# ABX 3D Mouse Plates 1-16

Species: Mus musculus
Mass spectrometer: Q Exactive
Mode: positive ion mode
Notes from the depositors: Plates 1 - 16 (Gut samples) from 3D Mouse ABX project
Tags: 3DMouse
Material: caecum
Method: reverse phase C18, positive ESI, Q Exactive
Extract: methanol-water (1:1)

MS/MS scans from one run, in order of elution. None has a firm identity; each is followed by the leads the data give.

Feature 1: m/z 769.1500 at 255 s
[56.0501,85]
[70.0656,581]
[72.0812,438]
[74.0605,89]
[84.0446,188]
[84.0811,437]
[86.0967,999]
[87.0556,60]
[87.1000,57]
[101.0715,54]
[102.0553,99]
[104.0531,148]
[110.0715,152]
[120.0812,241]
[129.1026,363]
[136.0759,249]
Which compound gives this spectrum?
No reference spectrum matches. Formula: undetermined. Fragments with one fitting formula: 136.0759 C8H10NO+, 129.1026 C6H13N2O+, 120.0812 C8H10N+, 110.0715 C5H8N3+, 102.0553 C4H8NO2+, 101.0715 C4H9N2O+, 87.0556 C3H7N2O+, 86.0967 C5H12N+, 84.0811 C5H10N+, 84.0446 C4H6NO+, 74.0605 C3H8NO+, 72.0812 C4H10N+, 70.0656 C4H8N+, 56.0501 C3H6N+. Commonly read as 136.0759 (tyrosine immonium), 120.0812 (phenylalanine immonium), 110.0715 (histidine immonium), though other structures fit.

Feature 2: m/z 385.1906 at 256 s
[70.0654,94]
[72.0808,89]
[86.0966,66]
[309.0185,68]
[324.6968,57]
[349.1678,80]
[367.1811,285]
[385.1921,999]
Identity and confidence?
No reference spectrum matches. Candidate ion formulas, none certain: C25H25N2O2+ (64% of fragment height); C17H29N4O4S+ (64% of fragment height). Top candidate: [M+H]+ of C25H24N2O2. Under C25H25N2O2+: fragment formulas: 367.1811 C25H23N2O+, 86.0966 C5H12N+, 72.0808 C4H10N+, 70.0654 C4H8N+. Neutral losses: H2O to 367.1811.

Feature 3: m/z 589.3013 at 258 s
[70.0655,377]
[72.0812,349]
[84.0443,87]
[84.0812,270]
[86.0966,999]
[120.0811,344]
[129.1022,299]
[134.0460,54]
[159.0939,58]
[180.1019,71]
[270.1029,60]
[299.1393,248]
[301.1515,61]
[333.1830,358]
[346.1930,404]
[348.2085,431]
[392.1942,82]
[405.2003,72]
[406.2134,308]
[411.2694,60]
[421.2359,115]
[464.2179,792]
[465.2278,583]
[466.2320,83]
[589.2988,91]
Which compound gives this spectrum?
Tentative composition C33H41N4O6+.
Ranked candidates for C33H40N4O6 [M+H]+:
- CC=C1C(=CC2=NC(=Cc3[nH]c(CC4NC(=O)C(CC)=C4C)c(C)c3CCC(=O)O)C(CCC(=O)O)=C2C)NC(=O)C1C (in silico) 11%
- something else 89%
Peak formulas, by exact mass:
- 589.2988: C33H41N4O6+ precursor
- 465.2278: C28H33O6+
- 464.2179: C26H30N3O5+
- 421.2359: C22H33N2O6+
- 411.2694: C30H35O+
- 406.2134: C24H28N3O3+
- 348.2085: C22H26N3O+
- 346.1930: C22H24N3O+
- 333.1830: C18H25N2O4+
- 301.1515: C12H21N4O5+
- 299.1393: C17H19N2O3+
- 270.1029: C18H12N3+
- 180.1019: C10H14NO2+
- 134.0460: C4H8NO4+
- 129.1022: C6H13N2O+
- 120.0811: C8H10N+
- 86.0966: C5H12N+
- 84.0812: C5H10N+
- 84.0443: C4H6NO+
- 72.0812: C4H10N+
- 70.0655: C4H8N+

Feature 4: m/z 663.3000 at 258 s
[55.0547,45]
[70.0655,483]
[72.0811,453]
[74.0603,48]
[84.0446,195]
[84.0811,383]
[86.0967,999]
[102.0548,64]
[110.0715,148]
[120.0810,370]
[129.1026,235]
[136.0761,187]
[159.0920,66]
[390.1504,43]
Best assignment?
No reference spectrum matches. Formula: undetermined. Fragments with one fitting formula: 159.0920 C10H11N2+, 136.0761 C8H10NO+, 129.1026 C6H13N2O+, 120.0810 C8H10N+, 110.0715 C5H8N3+, 102.0548 C4H8NO2+, 86.0967 C5H12N+, 84.0811 C5H10N+, 84.0446 C4H6NO+, 72.0811 C4H10N+, 70.0655 C4H8N+. Commonly read as 136.0761 (tyrosine immonium), 120.0810 (phenylalanine immonium), 86.0967 (leucine or isoleucine immonium), though other structures fit.

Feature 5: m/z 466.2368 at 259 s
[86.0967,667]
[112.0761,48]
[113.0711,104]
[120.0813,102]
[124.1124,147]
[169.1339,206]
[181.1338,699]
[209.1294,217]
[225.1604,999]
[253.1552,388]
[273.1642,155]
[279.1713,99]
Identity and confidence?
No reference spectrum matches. Candidate ion formulas, none certain: C23H36N3O5S+ (98% of fragment height). Fragments with one fitting formula: 169.1339 C9H17N2O+, 124.1124 C8H14N+, 120.0813 C8H10N+, 113.0711 C5H9N2O+, 86.0967 C5H12N+. Commonly read as 86.0967 (leucine or isoleucine immonium), though other structures fit.

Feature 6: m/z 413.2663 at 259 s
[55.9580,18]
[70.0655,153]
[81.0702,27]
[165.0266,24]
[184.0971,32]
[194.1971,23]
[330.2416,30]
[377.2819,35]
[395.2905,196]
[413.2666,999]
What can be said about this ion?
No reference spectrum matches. Formula: undetermined. Fragments with one fitting formula: 81.0702 C6H9+, 70.0655 C4H8N+. Commonly read as 70.0655 (proline immonium), though other structures fit.

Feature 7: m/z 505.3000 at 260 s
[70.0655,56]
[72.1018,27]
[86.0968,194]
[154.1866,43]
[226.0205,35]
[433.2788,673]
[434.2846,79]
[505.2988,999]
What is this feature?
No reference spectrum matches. Formula: undetermined. Fragments with one fitting formula: 86.0968 C5H12N+, 70.0655 C4H8N+. Commonly read as 86.0968 (leucine or isoleucine immonium), though other structures fit.

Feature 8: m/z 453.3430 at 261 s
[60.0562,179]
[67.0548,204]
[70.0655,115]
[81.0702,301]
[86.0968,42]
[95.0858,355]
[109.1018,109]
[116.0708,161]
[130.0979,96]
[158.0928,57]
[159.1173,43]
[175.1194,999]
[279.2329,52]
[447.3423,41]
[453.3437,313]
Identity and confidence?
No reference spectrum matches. Candidate ion formulas, none certain: C24H45N4O4+ (89% of fragment height). Fragments with one fitting formula: 158.0928 C6H12N3O2+, 130.0979 C5H12N3O+, 116.0708 C5H10NO2+, 109.1018 C8H13+, 95.0858 C7H11+, 81.0702 C6H9+, 70.0655 C4H8N+, 67.0548 C5H7+.

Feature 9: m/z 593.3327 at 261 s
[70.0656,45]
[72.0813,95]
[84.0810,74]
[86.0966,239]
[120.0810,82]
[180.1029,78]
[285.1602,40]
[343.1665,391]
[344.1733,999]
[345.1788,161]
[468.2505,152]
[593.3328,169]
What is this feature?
C33H45N4O6+; most likely C33H44N4O6 as [M+H]+. No structure assigned.
Ranked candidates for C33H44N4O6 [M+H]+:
- CCC1=C(C)C(Cc2[nH]c(C=C3N=C(CC4NC(=O)C(C)C4CC)C(C)=C3CCC(=O)O)c(CCC(=O)O)c2C)NC1=O (in silico) 16%
- something else 84%
Peak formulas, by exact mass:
- 593.3328: C33H45N4O6+ precursor
- 468.2505: C26H34N3O5+
- 344.1733: C19H24N2O4+•
- 343.1665: C19H23N2O4+
- 285.1602: C17H21N2O2+
- 180.1029: C10H14NO2+
- 120.0810: C8H10N+
- 86.0966: C5H12N+
- 84.0810: C5H10N+
- 72.0813: C4H10N+
- 70.0656: C4H8N+

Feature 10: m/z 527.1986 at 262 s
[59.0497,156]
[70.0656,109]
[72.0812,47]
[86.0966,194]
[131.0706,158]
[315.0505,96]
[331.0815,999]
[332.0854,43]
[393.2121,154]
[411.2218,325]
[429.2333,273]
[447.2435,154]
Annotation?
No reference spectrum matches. Formula: undetermined. Neutral losses: SO3 to 447.2435. Fragments with one fitting formula: 131.0706 C6H11O3+, 86.0966 C5H12N+, 70.0656 C4H8N+, 59.0497 C3H7O+. Commonly read as 86.0966 (leucine or isoleucine immonium), though other structures fit.

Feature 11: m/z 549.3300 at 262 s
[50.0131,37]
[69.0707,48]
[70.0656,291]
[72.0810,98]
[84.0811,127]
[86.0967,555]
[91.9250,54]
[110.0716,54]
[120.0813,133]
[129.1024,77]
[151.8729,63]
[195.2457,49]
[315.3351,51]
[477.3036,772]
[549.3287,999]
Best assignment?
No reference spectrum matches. Formula: undetermined. Fragments with one fitting formula: 129.1024 C6H13N2O+, 120.0813 C8H10N+, 110.0716 C5H8N3+, 86.0967 C5H12N+, 84.0811 C5H10N+, 72.0810 C4H10N+, 70.0656 C4H8N+. Commonly read as 120.0813 (phenylalanine immonium), 86.0967 (leucine or isoleucine immonium), 84.0811 (lysine or pipecolate immonium), though other structures fit.

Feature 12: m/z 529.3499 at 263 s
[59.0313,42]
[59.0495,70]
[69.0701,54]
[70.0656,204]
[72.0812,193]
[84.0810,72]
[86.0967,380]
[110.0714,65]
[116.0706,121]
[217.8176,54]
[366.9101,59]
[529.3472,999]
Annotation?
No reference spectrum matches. Candidate ion formulas, none certain: C27H49N2O8+ (74% of fragment height); C28H45N6O4+ (81% of fragment height). Fragments with one fitting formula: 116.0706 C5H10NO2+, 110.0714 C5H8N3+, 86.0967 C5H12N+, 84.0810 C5H10N+, 72.0812 C4H10N+, 70.0656 C4H8N+, 69.0701 C5H9+, 59.0495 C3H7O+. Commonly read as 110.0714 (histidine immonium), 86.0967 (leucine or isoleucine immonium), 84.0810 (lysine or pipecolate immonium), though other structures fit.

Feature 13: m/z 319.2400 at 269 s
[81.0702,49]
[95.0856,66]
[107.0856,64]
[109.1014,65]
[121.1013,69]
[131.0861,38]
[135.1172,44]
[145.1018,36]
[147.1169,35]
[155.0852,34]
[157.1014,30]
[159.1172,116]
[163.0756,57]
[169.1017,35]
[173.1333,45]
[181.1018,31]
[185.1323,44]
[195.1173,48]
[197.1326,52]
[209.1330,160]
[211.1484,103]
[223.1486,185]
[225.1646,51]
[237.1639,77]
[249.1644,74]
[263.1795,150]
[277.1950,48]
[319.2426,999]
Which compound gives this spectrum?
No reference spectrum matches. Formula: undetermined. Fragments with one fitting formula: 173.1333 C13H17+, 169.1017 C13H13+, 159.1172 C12H15+, 157.1014 C12H13+, 147.1169 C11H15+, 145.1018 C11H13+, 135.1172 C10H15+, 131.0861 C10H11+, 121.1013 C9H13+, 109.1014 C8H13+, 107.0856 C8H11+, 95.0856 C7H11+, 81.0702 C6H9+.

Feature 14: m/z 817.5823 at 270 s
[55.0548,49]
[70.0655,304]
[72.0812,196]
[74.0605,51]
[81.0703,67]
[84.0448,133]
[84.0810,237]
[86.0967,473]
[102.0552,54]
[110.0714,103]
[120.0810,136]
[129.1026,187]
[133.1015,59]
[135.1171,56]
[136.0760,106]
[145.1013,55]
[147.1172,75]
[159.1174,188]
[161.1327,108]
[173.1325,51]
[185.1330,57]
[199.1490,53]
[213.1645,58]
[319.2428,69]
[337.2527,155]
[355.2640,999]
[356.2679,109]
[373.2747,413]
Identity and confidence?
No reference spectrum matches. Formula: undetermined. Fragments with one fitting formula: 173.1325 C13H17+, 161.1327 C12H17+, 159.1174 C12H15+, 147.1172 C11H15+, 145.1013 C11H13+, 136.0760 C8H10NO+, 135.1171 C10H15+, 133.1015 C10H13+, 129.1026 C6H13N2O+, 120.0810 C8H10N+, 110.0714 C5H8N3+, 102.0552 C4H8NO2+, 86.0967 C5H12N+, 84.0810 C5H10N+, 84.0448 C4H6NO+, 81.0703 C6H9+, 74.0605 C3H8NO+, 72.0812 C4H10N+, 70.0655 C4H8N+. Commonly read as 86.0967 (leucine or isoleucine immonium), 84.0810 (lysine or pipecolate immonium), 70.0655 (proline immonium), though other structures fit.

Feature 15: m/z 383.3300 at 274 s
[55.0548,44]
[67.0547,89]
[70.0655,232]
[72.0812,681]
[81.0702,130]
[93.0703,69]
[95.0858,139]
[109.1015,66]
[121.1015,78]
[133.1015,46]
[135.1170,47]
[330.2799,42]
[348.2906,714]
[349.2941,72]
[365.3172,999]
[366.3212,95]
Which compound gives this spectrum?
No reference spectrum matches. Formula: undetermined. Fragments with one fitting formula: 121.1015 C9H13+, 109.1015 C8H13+, 95.0858 C7H11+, 93.0703 C7H9+, 81.0702 C6H9+, 72.0812 C4H10N+, 70.0655 C4H8N+, 67.0547 C5H7+. Commonly read as 70.0655 (proline immonium), though other structures fit.
